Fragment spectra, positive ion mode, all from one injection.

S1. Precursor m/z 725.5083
148.9972:222 263.2409:98 337.2754:196 551.4995:187 597.4868:122 599.5018:999[C39H67O4+ loss of C2H7O4P] 600.5088:365[C39H68O4+•] 601.5179:178[C39H69O4+ loss of C2H5O4P] 603.5379:203 723.4865:180
ID: Ion C41H74O8P+, likely [M+H]+ of C41H73O8P; structure open. A better scan would help confirm this. (p = 0.92). Elutes at 8.6 min.
Possible structures for C41H73O8P [M+H]+ (probability): CCCCCC=CCC=CCCCCCCCC(=O)OCC(COP(=O)(O)OCC)OC(=O)CCCCCCCC=CCC=CCCCCC: 0.30 | CCC=CCC=CCC=CCCCCCCCCCC(=O)OC(COC(=O)CCCCCCCC=CCCCCCC)COP(=O)(O)OCC: 0.08 | none of these: 0.62

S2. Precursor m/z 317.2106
105.0336:472[C7H5O+] 143.0855:79[C11H11+ loss of C9H18O3] 147.0793:149 149.0599:999[C9H9O2+ loss of C11H20O] 155.0852:72[C12H11+ loss of C8H18O3] 157.1014:70[C12H13+ loss of C8H16O3] 159.0797:78[C11H11O+ loss of C9H18O2] 169.1044:73 171.1178:81 183.1168:119[C14H15+ loss of C6H14O3]
ID: Best ion formula, uncertain: C20H29O3+. (p = 0.57). Elutes at 5.7 min.

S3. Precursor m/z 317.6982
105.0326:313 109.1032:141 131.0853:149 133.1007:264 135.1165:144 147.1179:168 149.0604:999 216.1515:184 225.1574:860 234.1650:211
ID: Formula: undetermined. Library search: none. Elutes at 7.3 min.

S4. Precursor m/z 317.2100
105.0336:449[C7H5O+] 131.0870:71 143.0858:108[C11H11+ loss of C9H18O3] 145.1010:70[C11H13+ loss of C9H16O3] 149.0600:999[C9H9O2+ loss of C11H20O] 150.0635:132 157.1015:111[C12H13+ loss of C8H16O3] 169.1006:70[C13H13+ loss of C7H16O3] 171.1161:73[C13H15+ loss of C7H14O3] 173.1319:64[C13H17+ loss of C7H12O3]
ID: Best ion formula, uncertain: C20H29O3+. A better scan would help confirm this. (p = 0.87). Elutes at 5.6 min.
Possible structures for C20H28O3 [M+H]+ (probability): 12-Hydroxydehydroabietic Acid, CC(C)c1cc2c(cc1O)C1(C)CCCC(C)(C(=O)O)C1CC2: 0.16 | none of these: 0.84

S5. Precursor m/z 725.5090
148.9979:260 263.2379:122[C18H31O+] 337.2800:158 551.5051:161[C35H67O4+ loss of C6H7O4P] 597.4888:177[C39H65O4+ loss of C2H9O4P] 599.5035:999[C39H67O4+ loss of C2H7O4P] 600.5125:365[C39H68O4+•] 601.5165:195[C39H69O4+ loss of C2H5O4P] 603.5364:264[C39H71O4+ loss of C2H3O4P] 723.4899:239
ID: Ion C41H74O8P+, likely [M+H]+ of C41H73O8P; structure open. (p = 0.87). Elutes at 8.8 min.
Possible structures for C41H73O8P [M+H]+ (probability): CCCCCC=CCC=CCCCCCCCC(=O)OCC(COP(=O)(O)OCC)OC(=O)CCCCCCCC=CCC=CCCCCC: 0.30 | CCC=CCC=CCC=CCCCCCCCCCC(=O)OC(COC(=O)CCCCCCCC=CCCCCCC)COP(=O)(O)OCC: 0.07 | CCCCC=CCC=CCCCCCCCC(=O)OCC(COP(=O)(O)OCC)OC(=O)CCCCCCCC=CCC=CCCCCCC: 0.03 | none of these: 0.60

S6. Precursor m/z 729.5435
183.0437:119[C12H7O2+] 337.2739:125[C21H37O3+] 599.5007:144 600.5051:652 601.5161:453 602.5235:178 603.5345:999[C39H71O4+ loss of C2H7O4P] 604.5355:609 727.4718:440 727.9752:370
ID: [M+H]+ of C41H77O8P; a weak lead is CCCCCC=CCC=CCCCCCCCC(=O)OC(COC(=O)CCCCCCCCCCCCCCCCC)COP(=O)(O)OCC or something close to it. (p = 0.62). Elutes at 10.2 min.
Possible structures for C41H77O8P [M+H]+ (probability): CCCCCC=CCC=CCCCCCCCC(=O)OC(COC(=O)CCCCCCCCCCCCCCCCC)COP(=O)(O)OCC: 0.62 | none of these: 0.38

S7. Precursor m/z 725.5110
137.1331:89[C10H17+] 148.9973:143 337.2783:119 551.5054:187[C35H67O4+ loss of C6H7O4P] 597.4837:115 599.5051:999[C39H67O4+ loss of C2H7O4P] 600.5081:428 601.5189:146[C39H69O4+ loss of C2H5O4P] 603.5325:156[C39H71O4+ loss of C2H3O4P] 723.4929:104
ID: Ion C41H74O8P+, likely [M+H]+ of C41H73O8P; structure open. (p = 0.94). Elutes at 8.7 min.
Possible structures for C41H73O8P [M+H]+ (probability): CCCCCC=CCC=CCCCCCCCC(=O)OCC(COP(=O)(O)OCC)OC(=O)CCCCCCCC=CCC=CCCCCC: 0.30 | CCC=CCC=CCC=CCCCCCCCCCC(=O)OC(COC(=O)CCCCCCCC=CCCCCCC)COP(=O)(O)OCC: 0.09 | none of these: 0.61

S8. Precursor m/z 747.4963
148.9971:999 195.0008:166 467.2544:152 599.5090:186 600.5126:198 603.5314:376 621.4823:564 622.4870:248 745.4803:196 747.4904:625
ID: Ion C41H73NaO8P+, likely [M+Na]+ of C41H73O8P; structure open. Elutes at 9.9 min.

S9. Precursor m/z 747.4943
148.9980:999[C2H7NaO4P+] 195.0020:187[C3H9NaO6P+] 577.5146:173[C35H70NaO4+ loss of C6H3O4P] 599.5065:226 603.5327:457 604.5392:184 621.4865:469 622.4846:229 745.4811:310 747.4910:644[C41H73NaO8P+ (precursor)]
ID: Ion C41H73NaO8P+, likely [M+Na]+ of C41H73O8P; structure open. (p = 0.96). Elutes at 9.9 min.
Possible structures for C41H73O8P [M+Na]+ (probability): CCCCCC=CCC=CCCCCCCCC(=O)OCC(COP(=O)(O)OCC)OC(=O)CCCCCCCC=CCC=CCCCCC: 0.30 | CCCC=CCC=CCCCCCCCC(=O)OCC(COP(=O)(O)OCC)OC(=O)CCCCCCCCCC=CCC=CCCCCC: 0.12 | CCC=CCC=CCC=CCC=CCCC(=O)OC(COC(=O)CCCCCCCCCCCCCCCCCCC)COP(=O)(O)OCC: 0.05 | CCCCC=CCC=CCCCCCCCC(=O)OCC(COP(=O)(O)OCC)OC(=O)CCCCCCCC=CCC=CCCCCCC: 0.04 | none of these: 0.49

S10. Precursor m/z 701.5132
183.0433:90[C12H7O2+] 239.2364:68[C16H31O+] 263.2372:104[C18H31O+] 313.2762:90 337.2778:57 573.4890:322[C37H65O4+ loss of C2H9O4P] 574.4968:81 575.5038:999[C37H67O4+ loss of C2H7O4P] 576.5040:410 577.5188:129[C37H69O4+ loss of C2H5O4P]
ID: [M+H]+ of C39H73O8P; a weak lead is 1-palmitoyl-2-linoleoyl-glycero-3-phosphoethanol, CCCCCC=CCC=CCCCCCCCC(=O)OC(COC(=O)CCCCCCCCCCCCCCC)COP(=O)(O)OCC or something close to it. (p = 0.55). Elutes at 8.9 min.
Possible structures for C39H73O8P [M+H]+ (probability): 1-palmitoyl-2-linoleoyl-glycero-3-phosphoethanol, CCCCCC=CCC=CCCCCCCCC(=O)OC(COC(=O)CCCCCCCCCCCCCCC)COP(=O)(O)OCC: 0.55 | CCCCCC=CCC=CCCCCCCCC(=O)OCC(COP(=O)(O)OCC)OC(=O)CCCCCCCCCCCCCCC: 0.13 | CCCCCC=CCC=CCCCCCCCC(=O)OC(COC(=O)C(C)CCCCCCCCCCCCC)COP(=O)(O)OCC: 0.03 | none of these: 0.29

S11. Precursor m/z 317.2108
105.0343:346[C7H5O+] 145.0998:90 149.0598:999[C9H9O2+ loss of C11H20O] 149.0943:64 150.0624:101 155.0833:60 157.1022:99[C12H13+ loss of C8H16O3] 183.1142:76 300.0621:136 315.0846:71
ID: Composition C20H29O3+; not identified further. A better scan would help confirm this. (p = 0.97). Elutes at 5.9 min.

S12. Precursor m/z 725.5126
95.0864:121[C7H11+] 148.9974:241 337.2697:166 551.5041:245[C35H67O4+ loss of C6H7O4P] 597.4827:273 599.5038:999[C39H67O4+ loss of C2H7O4P] 600.5087:477 601.5124:167 603.5375:230 723.4946:192
ID: Ion C41H74O8P+, likely [M+H]+ of C41H73O8P; structure open. (p = 0.85). Elutes at 8.7 min.
Possible structures for C41H73O8P [M+H]+ (probability): CCCCCC=CCC=CCCCCCCCC(=O)OCC(COP(=O)(O)OCC)OC(=O)CCCCCCCC=CCC=CCCCCC: 0.30 | CCC=CCC=CCC=CCCCCCCCCCC(=O)OC(COC(=O)CCCCCCCC=CCCCCCC)COP(=O)(O)OCC: 0.07 | CCCCC=CCC=CCCCCCCCC(=O)OCC(COP(=O)(O)OCC)OC(=O)CCCCCCCC=CCC=CCCCCCC: 0.03 | none of these: 0.60

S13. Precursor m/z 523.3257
159.0637:69[C5H12NaO4+] 270.3130:121 365.2664:192[C20H38NaO4+ loss of C7H10O4] 381.2993:210[C23H41O4+ loss of C4H7NaO4] 403.2810:96[C23H40NaO4+ loss of C4H8O4] 463.3030:860[C25H44NaO6+ loss of C2H4O2] 464.3077:244 465.3126:45 523.3235:999[C27H48NaO8+ (precursor)]
ID: [M+Na]+ of C27H48O8; a weak lead is 2,3-diacetyloxypropyl 12-acetyloxyoctadecanoate, CCCCCCC(CCCCCCCCCCC(=O)OCC(COC(C)=O)OC(C)=O)OC(C)=O or something close to it. (p = 0.52). Elutes at 9.3 min.
Possible structures for C27H48O8 [M+Na]+ (probability): 2,3-diacetyloxypropyl 12-acetyloxyoctadecanoate, CCCCCCC(CCCCCCCCCCC(=O)OCC(COC(C)=O)OC(C)=O)OC(C)=O: 0.37 | 1,3-diacetyloxypropan-2-yl 12-acetyloxyoctadecanoate, CCCCCCC(CCCCCCCCCCC(=O)OC(COC(C)=O)COC(C)=O)OC(C)=O: 0.07 | CCCCCCCC(CCCCCCCCCC(=O)OCC(COC(C)=O)OC(C)=O)OC(C)=O: 0.06 | 2,3-diacetyloxypropyl 3-acetyloxyoctadecanoate, CCCCCCCCCCCCCCCC(CC(=O)OCC(COC(C)=O)OC(C)=O)OC(C)=O: 0.03 | none of these: 0.47

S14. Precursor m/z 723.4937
148.9982:758[C2H7NaO4P+] 263.2363:155[C18H31O+] 575.5037:171[C37H67O4+ loss of C2H6NaO4P] 595.4716:234 597.4835:360 599.5038:999 600.5056:298 601.5219:149 721.4831:221 723.4948:432[C39H73NaO8P+ (precursor)]
ID: Composition C39H73NaO8P+; not identified further. Another ion of the same compound would help confirm this. (p = 0.94). Elutes at 10.1 min.

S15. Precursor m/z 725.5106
148.9968:262 263.2372:145[C18H31O+] 337.2752:206 575.5030:118[C37H67O4+ loss of C4H7O4P] 597.4865:345 599.5024:999[C39H67O4+ loss of C2H7O4P] 600.5083:468 601.5120:192 603.5347:253[C39H71O4+ loss of C2H3O4P] 723.4951:217
ID: Ion C41H74O8P+, likely [M+H]+ of C41H73O8P; structure open. (p = 0.87). Elutes at 9.4 min.
Possible structures for C41H73O8P [M+H]+ (probability): CCCCCC=CCC=CCCCCCCCC(=O)OCC(COP(=O)(O)OCC)OC(=O)CCCCCCCC=CCC=CCCCCC: 0.30 | CCC=CCC=CCC=CCCCCCCCCCC(=O)OC(COC(=O)CCCCCCCC=CCCCCCC)COP(=O)(O)OCC: 0.07 | CCCCC=CCC=CCCCCCCCC(=O)OCC(COP(=O)(O)OCC)OC(=O)CCCCCCCC=CCC=CCCCCCC: 0.03 | none of these: 0.60

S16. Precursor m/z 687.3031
166.0868:178[C9H12NO2+] 351.0975:288[C19H15N2O5+] 383.1241:341[C20H19N2O6+] 456.1573:131 492.2136:165[C27H30N3O6+ loss of C10H13NO3] 536.2040:492 537.2067:154 564.2336:313[C30H34N3O8+ loss of C7H9NO] 565.2419:999 566.2455:363
ID: Ion C37H43N4O9+, likely [M+H]+ of C37H42N4O9; structure open. (p = 0.86). Elutes at 5.6 min.

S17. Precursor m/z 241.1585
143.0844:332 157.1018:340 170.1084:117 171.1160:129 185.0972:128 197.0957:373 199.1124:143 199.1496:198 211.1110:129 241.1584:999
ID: Neutral losses: C3H6 to 199.1124. By mass alone: 157.1018 C12H13+. Formula: undetermined. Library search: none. Elutes at 6.5 min.

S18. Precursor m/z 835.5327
239.2363:51[C16H31O+] 575.5041:999[C37H67O4+] 576.5067:499 577.5082:113
ID: Tentatively the lipid PI 34:2 (C43H79O13P, [M+H]+). (p = 0.64). Elutes at 9.1 min.

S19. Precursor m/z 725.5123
148.9983:579 263.2368:147[C18H31O+] 337.2747:160[C21H37O3+] 597.4892:286[C39H65O4+ loss of C2H9O4P] 598.4857:140 599.5035:999[C39H67O4+ loss of C2H7O4P] 600.5049:393 601.5131:188 603.5361:216[C39H71O4+ loss of C2H3O4P] 723.4939:404
ID: Ion C41H74O8P+, likely [M+H]+ of C41H73O8P; structure open. Likely class: Glycerophospholipids. (p = 0.88). Elutes at 9.9 min.
Possible structures for C41H73O8P [M+H]+ (probability): CCCCCC=CCC=CCCCCCCCC(=O)OCC(COP(=O)(O)OCC)OC(=O)CCCCCCCC=CCC=CCCCCC: 0.30 | CCC=CCC=CCC=CCCCCCCCCCC(=O)OC(COC(=O)CCCCCCCC=CCCCCCC)COP(=O)(O)OCC: 0.07 | CCCCC=CCC=CCCCCCCCC(=O)OCC(COP(=O)(O)OCC)OC(=O)CCCCCCCC=CCC=CCCCCCC: 0.03 | none of these: 0.60

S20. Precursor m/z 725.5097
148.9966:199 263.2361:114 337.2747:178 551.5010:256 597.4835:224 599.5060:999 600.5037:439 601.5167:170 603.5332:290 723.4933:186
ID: Composition C41H74O8P+; not identified further. Elutes at 8.6 min.

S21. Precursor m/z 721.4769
148.9977:758[C2H7NaO4P+] 337.2754:146 551.5067:143 575.5049:466[C37H67O4+ loss of C2H4NaO4P] 576.5066:173 595.4714:221 597.4864:396[C37H66NaO4+ loss of C2H5O4P] 599.5046:999 600.5070:214 721.4825:171[C39H71NaO8P+ (precursor)]
ID: Composition C39H71NaO8P+; not identified further. Likely class: Glycerophospholipids. (p = 0.93). Elutes at 9.8 min.

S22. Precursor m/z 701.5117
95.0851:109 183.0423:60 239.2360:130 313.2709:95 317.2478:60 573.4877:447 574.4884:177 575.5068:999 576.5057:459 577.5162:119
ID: Composition C39H74O8P+; not identified further. Elutes at 9.4 min.

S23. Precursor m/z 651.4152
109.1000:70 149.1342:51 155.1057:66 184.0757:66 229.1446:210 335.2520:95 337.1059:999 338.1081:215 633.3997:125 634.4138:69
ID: Formula: undetermined. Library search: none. Elutes at 8.0 min.

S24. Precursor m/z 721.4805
148.9979:769[C2H7NaO4P+] 337.2754:153 575.5009:522[C35H68NaO4+ loss of C4H3O4P] 576.5107:266 577.5198:154[C37H69O4+ loss of C2H2NaO4P] 595.4700:254 597.4838:470[C37H66NaO4+ loss of C2H5O4P] 599.5046:999 600.5111:223 721.4774:213[C39H71NaO8P+ (precursor)]
ID: Composition C39H71NaO8P+; not identified further. Likely class: Glycerophospholipids. (p = 0.93). Elutes at 9.9 min.

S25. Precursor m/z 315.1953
105.0341:366[C7H5O+] 149.0600:999[C9H9O2+ loss of C11H18O] 150.0627:124 155.0848:45[C12H11+ loss of C8H16O3] 159.0843:44 183.1174:45[C14H15+ loss of C6H12O3] 272.0711:72 300.0640:331 301.0632:95
ID: Best ion formula, uncertain: C20H27O3+. A better scan would help confirm this. (p = 0.83). Elutes at 5.9 min.
Possible structures for C20H26O3 [M+H]+ (probability): Estradiol acetate, CC(=O)Oc1ccc2c(c1)CCC1C2CCC2(C)C(O)CCC12: 0.18 | none of these: 0.82

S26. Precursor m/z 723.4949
148.9966:690[C2H7NaO4P+] 337.2743:157[C21H37O3+] 575.5060:213 595.4696:277 597.4882:356 599.5026:999[C37H68NaO4+ loss of C2H5O4P] 600.5094:394 601.5182:178[C37H70NaO4+ loss of C2H3O4P] 721.4807:241 723.4951:496[C39H73NaO8P+ (precursor)]
ID: [M+Na]+ of C39H73O8P; a weak lead is CCCCCC=CCC=CCCCCCCCC(=O)OCC(COP(=O)(O)OCC)OC(=O)CCCCCCCCCCCCCCC or something close to it. Likely class: Glycerophospholipids. Another ion of the same compound would help confirm this. (p = 0.52). Elutes at 10.2 min.

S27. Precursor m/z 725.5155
148.9966:226 263.2350:214 337.2729:177[C21H37O3+] 551.5022:190[C35H67O4+ loss of C6H7O4P] 597.4866:242 599.5015:999[C39H67O4+ loss of C2H7O4P] 600.5065:478 601.5186:175[C39H69O4+ loss of C2H5O4P] 603.5341:209[C39H71O4+ loss of C2H3O4P] 723.4963:225
ID: Ion C41H74O8P+, likely [M+H]+ of C41H73O8P; structure open. (p = 0.94). Elutes at 8.7 min.
Possible structures for C41H73O8P [M+H]+ (probability): CCCCCC=CCC=CCCCCCCCC(=O)OCC(COP(=O)(O)OCC)OC(=O)CCCCCCCC=CCC=CCCCCC: 0.30 | CCC=CCC=CCC=CCCCCCCCCCC(=O)OC(COC(=O)CCCCCCCC=CCCCCCC)COP(=O)(O)OCC: 0.09 | none of these: 0.61

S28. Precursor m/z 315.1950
105.0331:295[C7H5O+] 107.0830:89 133.1010:94[C10H13+ loss of C10H14O3] 147.1169:106[C11H15+ loss of C9H12O3] 149.0593:999[C9H9O2+ loss of C11H18O] 150.0645:117 159.1178:102[C12H15+ loss of C8H12O3] 216.1531:118 225.1584:521 247.1557:132
ID: Best ion formula, uncertain: C20H27O3+. A better scan would help confirm this. (p = 0.82). Elutes at 7.2 min.

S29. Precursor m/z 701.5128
95.0869:73 109.1017:82[C8H13+] 147.1177:57[C11H15+] 183.0440:78[C12H7O2+] 239.2363:89[C16H31O+] 313.2750:146[C19H37O3+] 573.4860:228[C37H65O4+ loss of C2H9O4P] 575.5032:999[C37H67O4+ loss of C2H7O4P] 576.5049:345 577.5081:75
ID: [M+H]+ of C39H73O8P; a weak lead is 1-palmitoyl-2-linoleoyl-glycero-3-phosphoethanol, CCCCCC=CCC=CCCCCCCCC(=O)OC(COC(=O)CCCCCCCCCCCCCCC)COP(=O)(O)OCC or something close to it. Likely class: Glycerophospholipids. (p = 0.55). Elutes at 8.7 min.
Possible structures for C39H73O8P [M+H]+ (probability): 1-palmitoyl-2-linoleoyl-glycero-3-phosphoethanol, CCCCCC=CCC=CCCCCCCCC(=O)OC(COC(=O)CCCCCCCCCCCCCCC)COP(=O)(O)OCC: 0.55 | CCCCCC=CCC=CCCCCCCCC(=O)OCC(COP(=O)(O)OCC)OC(=O)CCCCCCCCCCCCCCC: 0.13 | CCCCCC=CCC=CCCCCCCCC(=O)OC(COC(=O)C(C)CCCCCCCCCCCCC)COP(=O)(O)OCC: 0.03 | none of these: 0.29

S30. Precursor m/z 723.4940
148.9978:842[C2H7NaO4P+] 575.5074:193 595.4703:257 597.4844:367 598.4886:176 599.5025:999[C37H68NaO4+ loss of C2H5O4P] 600.5062:399 601.5156:172[C37H70NaO4+ loss of C2H3O4P] 721.4742:258 723.4935:535[C39H73NaO8P+ (precursor)]
ID: [M+Na]+ of C39H73O8P; a weak lead is CCCCCC=CCC=CCCCCCCCC(=O)OCC(COP(=O)(O)OCC)OC(=O)CCCCCCCCCCCCCCC or something close to it. Likely class: Glycerophospholipids. Another ion of the same compound would help confirm this. (p = 0.52). Elutes at 10.3 min.

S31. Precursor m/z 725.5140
148.9964:310 337.2745:201[C21H37O3+] 551.5005:330 597.4891:231[C39H65O4+ loss of C2H9O4P] 598.4894:147 599.5021:999[C39H67O4+ loss of C2H7O4P] 600.5062:548 601.5106:209 603.5367:230[C39H71O4+ loss of C2H3O4P] 723.4957:279
ID: Ion C41H74O8P+, likely [M+H]+ of C41H73O8P; structure open. (p = 0.93). Elutes at 8.7 min.
Possible structures for C41H73O8P [M+H]+ (probability): CCCCCC=CCC=CCCCCCCCC(=O)OCC(COP(=O)(O)OCC)OC(=O)CCCCCCCC=CCC=CCCCCC: 0.30 | CCC=CCC=CCC=CCCCCCCCCCC(=O)OC(COC(=O)CCCCCCCC=CCCCCCC)COP(=O)(O)OCC: 0.09 | none of these: 0.61

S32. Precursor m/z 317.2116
95.0843:117 105.0344:269[C7H5O+] 109.1023:119 131.0844:177 137.0992:154 145.1005:113[C11H13+ loss of C9H16O3] 149.0597:999[C9H9O2+ loss of C11H20O] 155.0848:126[C12H11+ loss of C8H18O3] 183.1175:134[C14H15+ loss of C6H14O3] 197.1310:227
ID: Ion C20H29O3+, likely [M+H]+ of C20H28O3; structure open. (p = 0.73). Elutes at 6.2 min.

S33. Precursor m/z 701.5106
95.0863:70[C7H11+] 183.0426:147[C5H12O5P+] 313.2759:119 573.4858:525[C37H65O4+ loss of C2H9O4P] 574.4880:245 575.5029:999[C37H67O4+ loss of C2H7O4P] 576.5070:358 577.5166:160[C37H69O4+ loss of C2H5O4P] 698.4476:232 698.9511:144
ID: [M+H]+ of C39H73O8P; a weak lead is 1-palmitoyl-2-linoleoyl-glycero-3-phosphoethanol, CCCCCC=CCC=CCCCCCCCC(=O)OC(COC(=O)CCCCCCCCCCCCCCC)COP(=O)(O)OCC or something close to it. (p = 0.54). Elutes at 10.0 min.
Possible structures for C39H73O8P [M+H]+ (probability): 1-palmitoyl-2-linoleoyl-glycero-3-phosphoethanol, CCCCCC=CCC=CCCCCCCCC(=O)OC(COC(=O)CCCCCCCCCCCCCCC)COP(=O)(O)OCC: 0.54 | CCCCCC=CCC=CCCCCCCCC(=O)OCC(COP(=O)(O)OCC)OC(=O)CCCCCCCCCCCCCCC: 0.13 | CCCCCC=CCC=CCCCCCCCC(=O)OC(COC(=O)C(C)CCCCCCCCCCCCC)COP(=O)(O)OCC: 0.03 | none of these: 0.30

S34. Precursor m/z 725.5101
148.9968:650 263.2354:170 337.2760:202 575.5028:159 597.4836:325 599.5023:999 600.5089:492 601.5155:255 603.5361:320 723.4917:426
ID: Ion C41H74O8P+, likely [M+H]+ of C41H73O8P; structure open. Elutes at 10.0 min.

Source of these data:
Source given for the study: food metagenome
Acquired on: maXis
Material: Sage
Extract: ethanol-water (19:1)
Setting: solid material, frozen
Method: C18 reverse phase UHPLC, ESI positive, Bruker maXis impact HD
Food category: food_source_plant
Data set: GFOP - Food - Beverage - Data set 1
Accession: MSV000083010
